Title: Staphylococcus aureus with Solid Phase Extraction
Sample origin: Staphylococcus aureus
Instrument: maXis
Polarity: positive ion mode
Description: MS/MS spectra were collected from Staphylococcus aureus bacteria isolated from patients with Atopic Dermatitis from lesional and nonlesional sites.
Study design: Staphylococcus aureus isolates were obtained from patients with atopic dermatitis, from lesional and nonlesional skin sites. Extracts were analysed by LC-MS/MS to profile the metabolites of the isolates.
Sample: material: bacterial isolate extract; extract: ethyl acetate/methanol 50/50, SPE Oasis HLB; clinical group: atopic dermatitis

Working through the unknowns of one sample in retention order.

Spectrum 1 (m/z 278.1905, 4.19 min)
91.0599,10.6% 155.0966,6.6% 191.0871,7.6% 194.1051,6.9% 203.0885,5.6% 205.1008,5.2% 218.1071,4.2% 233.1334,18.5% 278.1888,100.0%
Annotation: The ion is C20H24N+.

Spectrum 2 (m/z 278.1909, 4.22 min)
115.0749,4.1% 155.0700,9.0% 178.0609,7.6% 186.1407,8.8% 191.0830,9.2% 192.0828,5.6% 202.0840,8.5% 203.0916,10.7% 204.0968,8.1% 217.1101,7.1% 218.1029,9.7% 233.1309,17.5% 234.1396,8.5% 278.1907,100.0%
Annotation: Ion formula probably C20H24N+.

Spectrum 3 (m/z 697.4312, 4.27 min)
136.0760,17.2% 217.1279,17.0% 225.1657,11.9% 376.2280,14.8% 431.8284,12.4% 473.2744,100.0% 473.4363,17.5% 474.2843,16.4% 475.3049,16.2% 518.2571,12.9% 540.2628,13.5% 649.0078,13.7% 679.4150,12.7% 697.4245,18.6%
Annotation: Likely formula C37H56N6O7 ([M+H]+, ion C37H57N6O7+). Likely class: Polypeptides. A better scan would help confirm this. (p = 0.84).
Annotated peaks: 136.0760 C8H10NO+; 217.1279 C8H17N4O3+; 225.1657 C6H21N6O3+; 518.2571 C25H36N5O7+; 540.2628 C29H38N3O7+; 679.4150 C37H55N6O6+ loss of H2O; 697.4245 precursor

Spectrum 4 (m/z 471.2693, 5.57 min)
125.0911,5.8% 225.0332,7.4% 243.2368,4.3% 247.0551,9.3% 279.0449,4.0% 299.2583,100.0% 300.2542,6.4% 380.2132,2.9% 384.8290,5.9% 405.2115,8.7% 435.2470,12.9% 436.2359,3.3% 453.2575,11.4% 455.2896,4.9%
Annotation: Likely the lipid LPG 15:0 (C21H43O9P, [M+H]+). (p = 0.86).
Annotated peaks: 299.2583 C18H35O3+; 435.2470 C21H40O7P+ loss of 2 H2O; 453.2575 C21H42O8P+ loss of H2O

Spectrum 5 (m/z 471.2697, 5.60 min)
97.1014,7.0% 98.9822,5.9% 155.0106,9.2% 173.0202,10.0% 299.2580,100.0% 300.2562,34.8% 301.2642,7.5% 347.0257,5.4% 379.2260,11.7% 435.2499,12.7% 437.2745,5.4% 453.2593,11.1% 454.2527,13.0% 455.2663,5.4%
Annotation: Likely the lipid LPG 15:0 (C21H43O9P, [M+H]+). (p = 0.85).
Annotated peaks: 97.1014 C7H13+; 98.9822 H4O4P+; 173.0202 C3H10O6P+; 299.2580 C18H35O3+; 379.2260 C18H36O6P+ loss of C3H8O3; 435.2499 C21H40O7P+ loss of 2 H2O; 453.2593 C21H42O8P+ loss of H2O

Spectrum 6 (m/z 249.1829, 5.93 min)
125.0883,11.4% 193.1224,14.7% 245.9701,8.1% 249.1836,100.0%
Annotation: Ion formula probably C16H25O2+. A better scan would help confirm this.

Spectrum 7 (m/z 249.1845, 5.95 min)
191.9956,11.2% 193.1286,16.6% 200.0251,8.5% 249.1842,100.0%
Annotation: Ion formula probably C16H25O2+. A better scan would help confirm this.

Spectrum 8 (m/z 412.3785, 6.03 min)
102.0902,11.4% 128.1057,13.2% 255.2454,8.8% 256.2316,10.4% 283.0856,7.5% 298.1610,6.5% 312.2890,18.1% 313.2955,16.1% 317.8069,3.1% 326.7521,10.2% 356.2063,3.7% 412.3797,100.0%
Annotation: Ion formula probably C25H50NO3+. (p = 0.51).
Candidates, with the chance of each: 27% 7-(octadecanoylamino)heptanoic acid, CCCCCCCCCCCCCCCCCC(=O)NCCCCCCC(=O)O as [M+H]+; 5% 2-(4-methylmorpholin-4-ium-4-yl)ethyl octadecanoate, CCCCCCCCCCCCCCCCCC(=O)OCC[N+]1(C)CCOCC1 as [M]+; 68% none of these
Annotated peaks: 102.0902 C5H12NO+; 128.1057 C7H14NO+; 312.2890 C19H38NO2+; 412.3797 precursor
